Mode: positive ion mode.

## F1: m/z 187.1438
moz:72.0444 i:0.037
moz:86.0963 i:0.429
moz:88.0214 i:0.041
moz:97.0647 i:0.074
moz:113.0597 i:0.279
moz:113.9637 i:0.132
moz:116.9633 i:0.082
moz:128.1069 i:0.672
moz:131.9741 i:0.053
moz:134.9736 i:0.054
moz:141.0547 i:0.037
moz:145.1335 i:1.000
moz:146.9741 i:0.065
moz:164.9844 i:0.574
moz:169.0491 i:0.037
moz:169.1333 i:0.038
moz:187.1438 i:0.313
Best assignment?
[M+H]+ of C9H18N2O2; best candidate, uncertain: N-(5-acetamidopentyl)acetamide, CC(=O)NCCCCCNC(C)=O. Likely class: Carboxylic acids and derivatives. Eluted at 2.5 min.
Ranked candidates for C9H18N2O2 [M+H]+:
  N-(5-acetamidopentyl)acetamide, CC(=O)NCCCCCNC(C)=O: 0.56
  none of these: 0.44
Peak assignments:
  187.1438 = C9H19N2O2+ precursor
  145.1335 = C7H17N2O+ (loss of C2H2O)
  128.1069 = C7H14NO+ (loss of C2H5NO)
  113.0597 = C6H9O2+ (loss of C3H10N2)
  97.0647 = C6H9O+ (loss of C3H10N2O)
  86.0963 = C5H12N+

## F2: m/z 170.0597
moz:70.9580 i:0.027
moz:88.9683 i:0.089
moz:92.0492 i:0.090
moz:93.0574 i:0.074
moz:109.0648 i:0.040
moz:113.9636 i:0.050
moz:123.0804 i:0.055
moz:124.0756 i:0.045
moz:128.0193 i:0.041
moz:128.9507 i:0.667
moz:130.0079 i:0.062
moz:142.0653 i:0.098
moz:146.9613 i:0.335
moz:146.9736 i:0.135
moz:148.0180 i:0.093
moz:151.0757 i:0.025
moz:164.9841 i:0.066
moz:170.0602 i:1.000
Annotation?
Ion formula probably C11H8NO+. The call may need more than this one scan. Eluted at 3.0 min.

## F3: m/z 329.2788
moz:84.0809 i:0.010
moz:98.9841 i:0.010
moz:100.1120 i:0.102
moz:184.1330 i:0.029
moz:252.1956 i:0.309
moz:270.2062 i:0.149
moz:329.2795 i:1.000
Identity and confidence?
Mass differences fit C3H9N to 270.2062. Formula candidates: C18H37N2O3+ 0.85. The first would be C18H36N2O3 as [M+H]+. Assuming C18H37N2O3+: peaks explained: 270.2062 C15H28NO3+, 252.1956 C15H26NO2+, 184.1330 C10H18NO2+, 100.1120 C6H14N+. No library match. Eluted at 3.4 min.

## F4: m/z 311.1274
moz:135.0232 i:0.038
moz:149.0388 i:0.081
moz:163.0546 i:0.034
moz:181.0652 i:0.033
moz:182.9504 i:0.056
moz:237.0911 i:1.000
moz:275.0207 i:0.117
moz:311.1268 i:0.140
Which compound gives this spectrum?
Formula candidates: C19H19O4+ 0.42. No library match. Eluted at 2.4 min.

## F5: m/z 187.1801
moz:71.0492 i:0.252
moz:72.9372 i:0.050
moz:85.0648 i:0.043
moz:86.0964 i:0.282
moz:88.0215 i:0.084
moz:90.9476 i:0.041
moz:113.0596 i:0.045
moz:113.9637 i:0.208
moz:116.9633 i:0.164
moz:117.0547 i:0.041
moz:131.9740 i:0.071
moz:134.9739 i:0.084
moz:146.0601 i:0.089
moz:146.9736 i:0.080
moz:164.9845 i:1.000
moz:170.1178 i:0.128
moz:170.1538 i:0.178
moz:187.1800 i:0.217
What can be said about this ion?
Ion formula probably C10H23N2O+. This scan alone may not settle the call. Much of the strong signal is not assigned to this ion. Eluted at 2.7 min.

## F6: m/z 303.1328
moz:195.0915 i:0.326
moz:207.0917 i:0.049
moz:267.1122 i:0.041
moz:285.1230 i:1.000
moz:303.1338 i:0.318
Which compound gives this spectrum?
[M+H]+ of C16H18N2O4; best candidate, uncertain: Aspergillspin B, OCC(O)C(O)CC(O)c1nccc2c1[nH]c1ccccc12. Eluted at 2.9 min.
Ranked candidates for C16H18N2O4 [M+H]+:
  Aspergillspin B, OCC(O)C(O)CC(O)c1nccc2c1[nH]c1ccccc12: 0.54
  none of these: 0.46
Peak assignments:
  303.1338 = C16H19N2O4+ precursor
  285.1230 = C16H17N2O3+ (loss of H2O)
  267.1122 = C16H15N2O2+ (loss of 2 H2O)
  207.0917 = C14H11N2+ (loss of C2H8O4)
  195.0915 = C13H11N2+

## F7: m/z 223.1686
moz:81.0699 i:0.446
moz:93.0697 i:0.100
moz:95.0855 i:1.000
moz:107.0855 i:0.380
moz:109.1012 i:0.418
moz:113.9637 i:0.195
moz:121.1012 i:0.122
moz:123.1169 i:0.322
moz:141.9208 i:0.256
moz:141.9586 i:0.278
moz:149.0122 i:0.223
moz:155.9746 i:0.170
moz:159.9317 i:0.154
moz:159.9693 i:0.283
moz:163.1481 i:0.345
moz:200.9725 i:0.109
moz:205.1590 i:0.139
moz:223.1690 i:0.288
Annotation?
C14H23O2+; most likely C14H22O2 as [M+H]+. No structure assigned. Eluted at 3.3 min.
Peak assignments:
  223.1690 = C14H23O2+ precursor
  205.1590 = C14H21O+ (loss of H2O)
  163.1481 = C12H19+ (loss of C2H4O2)
  123.1169 = C9H15+
  121.1012 = C9H13+
  109.1012 = C8H13+
  107.0855 = C8H11+
  95.0855 = C7H11+
  93.0697 = C7H9+
  81.0699 = C6H9+

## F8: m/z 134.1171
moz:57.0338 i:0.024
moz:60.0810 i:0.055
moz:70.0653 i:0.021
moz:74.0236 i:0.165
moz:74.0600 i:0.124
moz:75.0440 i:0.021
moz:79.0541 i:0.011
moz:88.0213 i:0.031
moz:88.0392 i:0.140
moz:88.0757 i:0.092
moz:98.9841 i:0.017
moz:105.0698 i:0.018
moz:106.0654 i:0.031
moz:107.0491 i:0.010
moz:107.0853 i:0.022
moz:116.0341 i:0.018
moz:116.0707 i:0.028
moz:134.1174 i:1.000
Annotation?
C6H16NO2+; most likely C6H15NO2 as [M+H]+. No structure assigned. Eluted at 0.6 min.

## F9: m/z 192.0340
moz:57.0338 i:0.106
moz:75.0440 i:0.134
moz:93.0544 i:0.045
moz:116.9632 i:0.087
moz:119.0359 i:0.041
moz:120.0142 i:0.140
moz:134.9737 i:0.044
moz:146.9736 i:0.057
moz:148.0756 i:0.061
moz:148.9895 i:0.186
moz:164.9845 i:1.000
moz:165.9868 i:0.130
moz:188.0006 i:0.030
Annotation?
Fragments with one fitting formula: 75.0440 C3H7O2+, 57.0338 C3H5O+. No confident formula. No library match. Eluted at 0.9 min.

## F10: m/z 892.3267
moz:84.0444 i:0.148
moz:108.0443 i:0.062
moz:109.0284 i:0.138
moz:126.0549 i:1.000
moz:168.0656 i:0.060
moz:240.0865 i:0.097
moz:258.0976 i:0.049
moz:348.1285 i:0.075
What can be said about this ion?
Fragments with one fitting formula: 168.0656 C8H10NO3+, 126.0549 C6H8NO2+, 109.0284 C6H5O2+, 108.0443 C6H6NO+, 84.0444 C4H6NO+. No confident formula. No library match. Eluted at 2.5 min.

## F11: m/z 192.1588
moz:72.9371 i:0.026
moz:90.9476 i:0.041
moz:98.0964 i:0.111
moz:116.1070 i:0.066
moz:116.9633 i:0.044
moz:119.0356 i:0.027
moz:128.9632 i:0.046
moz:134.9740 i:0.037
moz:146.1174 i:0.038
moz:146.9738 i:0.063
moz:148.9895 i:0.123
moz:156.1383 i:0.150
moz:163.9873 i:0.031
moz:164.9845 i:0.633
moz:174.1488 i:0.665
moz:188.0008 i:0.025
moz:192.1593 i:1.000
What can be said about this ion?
[M+H]+ of C9H21NO3; best candidate, uncertain: Triisopropanolamine, CC(O)CN(CC(C)O)CC(C)O. Eluted at 0.9 min.
Ranked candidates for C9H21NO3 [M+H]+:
  Triisopropanolamine, CC(O)CN(CC(C)O)CC(C)O: 0.55
  none of these: 0.45
Peak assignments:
  192.1593 = C9H22NO3+ precursor
  174.1488 = C9H20NO2+ (loss of H2O)
  156.1383 = C9H18NO+ (loss of 2 H2O)
  146.1174 = C7H16NO2+ (loss of C2H6O)
  116.1070 = C6H14NO+ (loss of C3H8O2)
  98.0964 = C6H12N+ (loss of C3H10O3)

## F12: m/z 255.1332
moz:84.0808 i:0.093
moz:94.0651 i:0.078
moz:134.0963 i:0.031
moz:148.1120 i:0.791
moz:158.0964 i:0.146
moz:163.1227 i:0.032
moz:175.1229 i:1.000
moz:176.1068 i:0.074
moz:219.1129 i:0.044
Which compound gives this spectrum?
[M+H]+ of C12H18N2O4, probably pyrraline, NC(CCCCn1c(C=O)ccc1CO)C(=O)O. Likely class: Carboxylic acids and derivatives. Eluted at 2.5 min.
Ranked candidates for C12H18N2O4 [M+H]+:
  pyrraline, NC(CCCCn1c(C=O)ccc1CO)C(=O)O: 0.70
  NC(CCCCc1cc(CO)[nH]c1C=O)C(=O)O: 0.04
  none of these: 0.26
Peak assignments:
  219.1129 = C12H15N2O2+ (loss of 2 H2O)
  176.1068 = C11H14NO+ (loss of CH5NO3)
  175.1229 = C11H15N2+ (loss of CH4O4)
  158.0964 = C11H12N+ (loss of CH7NO4)
  148.1120 = C10H14N+
  94.0651 = C6H8N+
  84.0808 = C5H10N+

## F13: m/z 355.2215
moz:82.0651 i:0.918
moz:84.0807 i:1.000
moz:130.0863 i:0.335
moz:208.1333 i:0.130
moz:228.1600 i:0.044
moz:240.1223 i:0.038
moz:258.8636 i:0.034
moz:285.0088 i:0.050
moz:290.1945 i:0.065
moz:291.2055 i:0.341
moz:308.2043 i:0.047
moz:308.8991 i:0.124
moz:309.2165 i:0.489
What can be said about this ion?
Mass differences fit CH2O2 to 309.2165, CH2O2 + H2O to 291.2055. Formula candidates: C18H31N2O5+ 0.90. The first would be C18H30N2O5 as [M+H]+. Assuming C18H31N2O5+: fragments: 309.2165 C17H29N2O3+, 228.1600 C12H22NO3+, 208.1333 C12H18NO2+, 130.0863 C6H12NO2+, 84.0807 C5H10N+, 82.0651 C5H8N+. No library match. Eluted at 3.3 min.

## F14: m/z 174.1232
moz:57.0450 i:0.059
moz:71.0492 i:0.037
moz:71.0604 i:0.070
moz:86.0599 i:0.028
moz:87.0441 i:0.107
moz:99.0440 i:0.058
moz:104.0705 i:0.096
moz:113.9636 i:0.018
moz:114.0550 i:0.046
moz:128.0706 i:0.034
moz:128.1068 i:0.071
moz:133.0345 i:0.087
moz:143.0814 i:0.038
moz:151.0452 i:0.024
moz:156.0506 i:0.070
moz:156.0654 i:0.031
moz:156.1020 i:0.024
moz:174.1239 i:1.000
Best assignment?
C7H16N3O2+; most likely C7H15N3O2 as [M+H]+. No structure assigned. Likely class: Carboxylic acids and derivatives. Eluted at 0.8 min.
Ranked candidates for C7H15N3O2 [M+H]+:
  CN=C(NC)NCCCC(=O)O (in silico): 0.22
  none of these: 0.78
Peak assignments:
  174.1239 = C7H16N3O2+ precursor
  143.0814 = C6H11N2O2+ (loss of CH5N)
  128.0706 = C6H10NO2+ (loss of CH6N2)
  114.0550 = C5H8NO2+ (loss of C2H8N2)
  104.0705 = C4H10NO2+ (loss of C3H6N2)
  99.0440 = C5H7O2+ (loss of C2H9N3)
  87.0441 = C4H7O2+ (loss of C3H9N3)
  86.0599 = C4H8NO+ (loss of C3H8N2O)
  71.0604 = C3H7N2+
  71.0492 = C4H7O+
  57.0450 = C2H5N2+

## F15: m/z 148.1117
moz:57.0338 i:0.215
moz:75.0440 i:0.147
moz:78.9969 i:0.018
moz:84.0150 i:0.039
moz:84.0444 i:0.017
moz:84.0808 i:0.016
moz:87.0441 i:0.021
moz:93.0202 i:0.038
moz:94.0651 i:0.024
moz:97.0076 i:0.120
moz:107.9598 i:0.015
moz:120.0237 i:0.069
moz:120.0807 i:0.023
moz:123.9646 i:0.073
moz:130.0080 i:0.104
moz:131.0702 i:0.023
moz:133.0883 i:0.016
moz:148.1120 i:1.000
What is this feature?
Ion formula probably C10H14N+. This ion alone may not settle the call. Eluted at 2.5 min.

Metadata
Organism or sample type: Loxodonta africana
Acquired on: Q Exactive
Sample: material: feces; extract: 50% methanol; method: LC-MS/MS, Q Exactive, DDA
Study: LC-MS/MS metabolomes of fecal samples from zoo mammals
Tags: Feces
Repository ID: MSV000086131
